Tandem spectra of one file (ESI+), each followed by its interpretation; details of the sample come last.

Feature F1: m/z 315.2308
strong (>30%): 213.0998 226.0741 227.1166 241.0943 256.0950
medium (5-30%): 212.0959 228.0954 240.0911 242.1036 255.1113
Ion formula probably C21H31O2+. Some main peaks are unassigned, so the spectrum may be mixed. Observed at 226 s.

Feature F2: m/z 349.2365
strong (>30%): 165.0896 [C10H13O2+ (loss of C11H20O2)]
medium (5-30%): 134.1020 137.0978 166.0925
weak (<5%): 109.1057 147.1180 157.0988 211.1042 237.1220 241.0929
Ion C21H33O4+, likely [M+H]+ of C21H32O4; structure open. Confidence 0.78. Observed at 292 s.
Structure candidates for C21H32O4 [M+H]+, most likely first: 7'-Carboxy-alpha-chromanol, Cc1c(C)c2c(c(C)c1O)CCC(C)(CCCC(C)CCC(=O)O)O2 (0.34) | other (0.66)

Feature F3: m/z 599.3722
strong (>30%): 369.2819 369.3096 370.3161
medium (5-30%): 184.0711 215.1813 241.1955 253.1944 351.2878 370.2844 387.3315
Ion formula probably C32H55O10+. This scan alone may not settle the call. Observed at 306 s.

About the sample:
Source given for the study: animalia
Mass spectrometer: maXis
Preparation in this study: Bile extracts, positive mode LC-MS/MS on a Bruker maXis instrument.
Material: bile
Method: positive mode LC-MS/MS, maXis
Study: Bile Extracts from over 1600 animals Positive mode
Keywords: Bile Acids, Animals, Bile Salts
